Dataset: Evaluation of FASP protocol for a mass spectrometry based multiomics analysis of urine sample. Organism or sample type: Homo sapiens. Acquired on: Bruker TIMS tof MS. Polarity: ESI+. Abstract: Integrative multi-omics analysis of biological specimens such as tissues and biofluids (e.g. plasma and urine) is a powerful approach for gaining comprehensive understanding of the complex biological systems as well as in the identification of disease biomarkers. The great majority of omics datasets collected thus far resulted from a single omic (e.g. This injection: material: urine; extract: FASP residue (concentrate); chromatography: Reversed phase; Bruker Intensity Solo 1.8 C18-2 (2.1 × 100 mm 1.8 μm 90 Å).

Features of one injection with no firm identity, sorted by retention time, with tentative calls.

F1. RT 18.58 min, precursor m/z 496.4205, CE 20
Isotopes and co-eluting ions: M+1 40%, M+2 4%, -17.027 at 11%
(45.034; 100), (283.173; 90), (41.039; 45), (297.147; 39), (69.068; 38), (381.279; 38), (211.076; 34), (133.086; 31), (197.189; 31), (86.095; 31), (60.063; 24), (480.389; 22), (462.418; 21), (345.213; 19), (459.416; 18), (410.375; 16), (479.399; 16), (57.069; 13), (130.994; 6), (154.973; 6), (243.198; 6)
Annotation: Tentative composition C26H58NO7+. A better scan would help confirm this.
Fragment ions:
  480.389: C25H54NO7+ loss of CH4
  283.173: C12H27O7+
  197.189: C13H25O+
  57.069: C4H9+
  45.034: C2H5O+
  41.039: C3H5+

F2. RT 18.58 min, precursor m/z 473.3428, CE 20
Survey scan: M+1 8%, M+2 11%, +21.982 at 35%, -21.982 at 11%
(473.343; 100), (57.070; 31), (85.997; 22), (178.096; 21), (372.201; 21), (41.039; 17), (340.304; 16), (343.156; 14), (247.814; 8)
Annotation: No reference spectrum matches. No formula scored well. Low-mass fragments fit 57.070 C4H9+, 41.039 C3H5+.

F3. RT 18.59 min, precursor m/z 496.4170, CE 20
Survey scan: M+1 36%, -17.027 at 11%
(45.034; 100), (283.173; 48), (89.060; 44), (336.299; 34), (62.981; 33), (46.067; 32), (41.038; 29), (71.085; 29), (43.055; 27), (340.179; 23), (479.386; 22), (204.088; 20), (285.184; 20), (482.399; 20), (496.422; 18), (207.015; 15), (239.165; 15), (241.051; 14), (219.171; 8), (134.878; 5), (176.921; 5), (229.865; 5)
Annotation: Tentatively 3,6,9,12,15,18-Hexaoxadotriacontan-1-ol, CCCCCCCCCCCCCCOCCOCCOCCOCCOCCOCCO or a related isomer (C26H54O7, [M+NH4]+). A better scan would help confirm this.
Fragment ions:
  496.422: C26H58NO7+ precursor
  283.173: C12H27O7+
  71.085: C5H11+
  45.034: C2H5O+
  43.055: C3H7+
  41.038: C3H5+
Candidates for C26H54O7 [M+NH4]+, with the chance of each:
  3,6,9,12,15,18-Hexaoxadotriacontan-1-ol, CCCCCCCCCCCCCCOCCOCCOCCOCCOCCOCCO (0.66)
  other (0.34)

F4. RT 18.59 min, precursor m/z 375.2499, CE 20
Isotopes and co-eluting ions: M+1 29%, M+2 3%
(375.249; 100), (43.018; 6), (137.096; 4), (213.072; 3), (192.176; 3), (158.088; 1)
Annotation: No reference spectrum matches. No formula scored well. Low-mass fragments fit 137.096 C9H13O+, 43.018 C2H3O+.

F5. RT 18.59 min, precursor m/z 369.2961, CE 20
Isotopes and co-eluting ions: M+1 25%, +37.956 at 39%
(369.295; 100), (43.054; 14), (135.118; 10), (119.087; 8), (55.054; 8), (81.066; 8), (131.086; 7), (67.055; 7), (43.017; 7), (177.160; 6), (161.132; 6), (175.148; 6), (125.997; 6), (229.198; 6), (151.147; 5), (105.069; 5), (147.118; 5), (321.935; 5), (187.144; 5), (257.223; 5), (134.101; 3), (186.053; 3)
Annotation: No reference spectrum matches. No formula scored well. Low-mass fragments fit 161.132 C12H17+, 151.147 C11H19+, 55.054 C4H7+, 43.054 C3H7+.

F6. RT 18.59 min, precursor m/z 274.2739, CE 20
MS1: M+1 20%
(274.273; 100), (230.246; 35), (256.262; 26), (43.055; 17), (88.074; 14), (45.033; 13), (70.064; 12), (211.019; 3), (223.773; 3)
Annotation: Tentative composition C16H36NO2+.
Fragment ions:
  274.273: C16H36NO2+ precursor
  256.262: C16H34NO+ loss of H2O
  70.064: C4H8N+
  45.033: C2H5O+
  43.055: C3H7+
Candidates, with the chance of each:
  Palmitic acid, CCCCCCCCCCCCCCCC(=O)O as [M+NH4]+ (0.18)
  Lauryldiethanolamine, CCCCCCCCCCCCN(CCO)CCO as [M+H]+ (0.15)
  other (0.67)

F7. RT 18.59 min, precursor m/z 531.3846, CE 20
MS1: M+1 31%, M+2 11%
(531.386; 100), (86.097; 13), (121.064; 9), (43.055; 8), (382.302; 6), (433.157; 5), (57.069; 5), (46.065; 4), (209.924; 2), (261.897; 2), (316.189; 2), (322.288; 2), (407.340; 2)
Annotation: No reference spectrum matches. No formula scored well. Low-mass fragments fit 121.064 C8H9O+, 86.097 C5H12N+, 57.069 C4H9+, 46.065 C2H8N+, 43.055 C3H7+.

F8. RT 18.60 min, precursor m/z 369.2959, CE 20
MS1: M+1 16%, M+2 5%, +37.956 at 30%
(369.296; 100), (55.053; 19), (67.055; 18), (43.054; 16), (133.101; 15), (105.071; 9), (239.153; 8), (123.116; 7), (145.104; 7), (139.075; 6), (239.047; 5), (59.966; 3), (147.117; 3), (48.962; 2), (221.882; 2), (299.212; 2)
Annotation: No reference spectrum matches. No formula scored well. Low-mass fragments fit 147.117 C11H15+, 139.075 C8H11O2+, 133.101 C10H13+, 123.116 C9H15+, 43.054 C3H7+.

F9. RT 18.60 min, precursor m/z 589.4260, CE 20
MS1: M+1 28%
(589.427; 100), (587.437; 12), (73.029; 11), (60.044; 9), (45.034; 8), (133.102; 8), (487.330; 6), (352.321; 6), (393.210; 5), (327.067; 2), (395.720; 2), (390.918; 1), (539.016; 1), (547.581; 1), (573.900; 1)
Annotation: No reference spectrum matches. No formula scored well. Low-mass fragments fit 73.029 C3H5O2+, 60.044 C2H6NO+.

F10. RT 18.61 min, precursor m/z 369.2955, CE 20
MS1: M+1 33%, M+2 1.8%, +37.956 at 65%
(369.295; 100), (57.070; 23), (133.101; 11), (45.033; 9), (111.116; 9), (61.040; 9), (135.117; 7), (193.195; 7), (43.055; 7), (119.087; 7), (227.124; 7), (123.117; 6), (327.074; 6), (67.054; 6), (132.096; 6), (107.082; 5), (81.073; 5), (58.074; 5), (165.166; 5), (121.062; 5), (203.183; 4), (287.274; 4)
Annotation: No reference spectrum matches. Candidate ion formulas, none certain: C20H42NaO4+, score 0.09. Low-mass fragments fit 133.101 C10H13+, 123.117 C9H15+, 67.054 C5H7+, 57.070 C4H9+, 45.033 C2H5O+, 43.055 C3H7+.

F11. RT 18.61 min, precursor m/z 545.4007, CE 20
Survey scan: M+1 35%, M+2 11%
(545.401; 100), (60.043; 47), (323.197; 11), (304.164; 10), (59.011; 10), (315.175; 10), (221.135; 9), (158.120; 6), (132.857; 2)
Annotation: Tentative composition C28H58NaO8+. Another ion of the same compound would help confirm this.

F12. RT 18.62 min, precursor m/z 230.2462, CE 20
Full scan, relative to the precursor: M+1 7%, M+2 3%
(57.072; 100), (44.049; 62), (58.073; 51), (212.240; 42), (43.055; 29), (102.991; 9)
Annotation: Likely formula C14H31NO ([M+H]+, ion C14H32NO+). Much of the strong signal is not assigned to this ion.

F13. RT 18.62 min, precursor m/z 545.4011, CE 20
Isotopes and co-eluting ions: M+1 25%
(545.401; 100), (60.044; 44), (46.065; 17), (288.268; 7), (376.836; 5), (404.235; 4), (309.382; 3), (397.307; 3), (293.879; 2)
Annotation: Tentative composition C28H58NaO8+. Another ion of the same compound would help confirm this.

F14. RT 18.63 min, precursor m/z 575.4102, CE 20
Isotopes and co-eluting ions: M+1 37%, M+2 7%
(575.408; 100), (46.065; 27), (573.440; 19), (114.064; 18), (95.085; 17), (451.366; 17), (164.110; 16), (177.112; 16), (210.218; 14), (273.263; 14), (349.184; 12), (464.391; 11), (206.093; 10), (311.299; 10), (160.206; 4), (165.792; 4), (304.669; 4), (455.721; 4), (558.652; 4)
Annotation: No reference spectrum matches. No formula scored well. Low-mass fragments fit 95.085 C7H11+, 46.065 C2H8N+.

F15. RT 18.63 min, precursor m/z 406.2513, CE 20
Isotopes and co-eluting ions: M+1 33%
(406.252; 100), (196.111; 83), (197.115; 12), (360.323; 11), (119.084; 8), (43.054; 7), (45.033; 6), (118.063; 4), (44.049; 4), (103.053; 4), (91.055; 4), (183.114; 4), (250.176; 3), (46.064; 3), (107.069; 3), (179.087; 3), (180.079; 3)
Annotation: [M+H]+ of C30H31N, probably diAMS, CC(C)(c1ccccc1)c1ccc(Nc2ccc(C(C)(C)c3ccccc3)cc2)cc1. A better scan would help confirm this.
Fragment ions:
  406.252: C30H32N+ precursor
  196.111: C14H14N+
  180.079: C13H10N+
  103.053: C8H7+
  46.064: C2H8N+
  44.049: C2H6N+
  43.054: C3H7+
Candidates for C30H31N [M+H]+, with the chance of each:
  diAMS, CC(C)(c1ccccc1)c1ccc(Nc2ccc(C(C)(C)c3ccccc3)cc2)cc1 (0.76)
  other (0.24)

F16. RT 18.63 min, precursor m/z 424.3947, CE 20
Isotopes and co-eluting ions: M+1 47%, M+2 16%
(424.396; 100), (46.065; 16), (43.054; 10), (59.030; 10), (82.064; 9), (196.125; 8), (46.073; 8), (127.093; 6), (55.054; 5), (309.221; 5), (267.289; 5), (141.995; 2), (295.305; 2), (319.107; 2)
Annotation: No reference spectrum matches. No formula scored well. Low-mass fragments fit 55.054 C4H7+, 46.065 C2H8N+, 43.054 C3H7+.

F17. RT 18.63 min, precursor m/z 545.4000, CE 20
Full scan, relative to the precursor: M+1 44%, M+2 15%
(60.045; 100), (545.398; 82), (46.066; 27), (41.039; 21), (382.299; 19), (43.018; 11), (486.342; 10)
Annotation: Tentative composition C28H58NaO8+. Another ion of the same compound would help confirm this. Much of the strong signal is not assigned to this ion.

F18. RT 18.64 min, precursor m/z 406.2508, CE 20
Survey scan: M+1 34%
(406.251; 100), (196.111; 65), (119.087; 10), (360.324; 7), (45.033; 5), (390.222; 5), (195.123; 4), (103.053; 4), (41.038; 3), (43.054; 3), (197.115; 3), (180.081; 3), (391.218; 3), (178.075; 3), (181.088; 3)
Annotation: [M+H]+ of C30H31N; best candidate, uncertain: diAMS, CC(C)(c1ccccc1)c1ccc(Nc2ccc(C(C)(C)c3ccccc3)cc2)cc1.
Fragment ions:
  406.251: C30H32N+ precursor
  196.111: C14H14N+
  43.054: C3H7+
  41.038: C3H5+
Candidates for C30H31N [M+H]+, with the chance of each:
  diAMS, CC(C)(c1ccccc1)c1ccc(Nc2ccc(C(C)(C)c3ccccc3)cc2)cc1 (0.68)
  other (0.32)

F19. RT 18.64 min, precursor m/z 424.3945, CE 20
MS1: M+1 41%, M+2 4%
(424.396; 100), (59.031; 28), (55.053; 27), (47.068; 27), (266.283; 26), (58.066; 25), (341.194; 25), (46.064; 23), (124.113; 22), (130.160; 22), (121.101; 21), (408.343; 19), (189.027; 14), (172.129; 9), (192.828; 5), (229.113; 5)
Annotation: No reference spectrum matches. No formula scored well. Low-mass fragments fit 121.101 C9H13+, 46.064 C2H8N+.

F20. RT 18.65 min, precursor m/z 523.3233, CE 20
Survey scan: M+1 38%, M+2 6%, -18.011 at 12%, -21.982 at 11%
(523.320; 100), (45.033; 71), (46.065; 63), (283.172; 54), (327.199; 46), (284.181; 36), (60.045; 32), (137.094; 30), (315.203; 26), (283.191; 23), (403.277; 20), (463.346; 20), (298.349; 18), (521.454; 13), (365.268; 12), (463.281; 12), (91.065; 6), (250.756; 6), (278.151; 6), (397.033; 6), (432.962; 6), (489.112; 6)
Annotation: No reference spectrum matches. No formula scored well. Low-mass fragments fit 46.065 C2H8N+, 45.033 C2H5O+.

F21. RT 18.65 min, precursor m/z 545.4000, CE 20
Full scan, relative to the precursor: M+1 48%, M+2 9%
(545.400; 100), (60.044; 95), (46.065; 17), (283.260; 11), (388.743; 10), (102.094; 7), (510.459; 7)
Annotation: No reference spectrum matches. No formula scored well. Low-mass fragments fit 60.044 C2H6NO+, 46.065 C2H8N+.

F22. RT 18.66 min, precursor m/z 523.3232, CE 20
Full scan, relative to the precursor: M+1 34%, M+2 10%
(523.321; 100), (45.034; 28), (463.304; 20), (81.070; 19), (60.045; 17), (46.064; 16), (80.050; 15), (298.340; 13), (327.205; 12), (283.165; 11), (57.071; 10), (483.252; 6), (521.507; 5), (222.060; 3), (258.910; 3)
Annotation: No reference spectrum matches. No formula scored well. Neutral losses: C2H4O2 to 463.304. Low-mass fragments fit 46.064 C2H8N+, 45.034 C2H5O+.
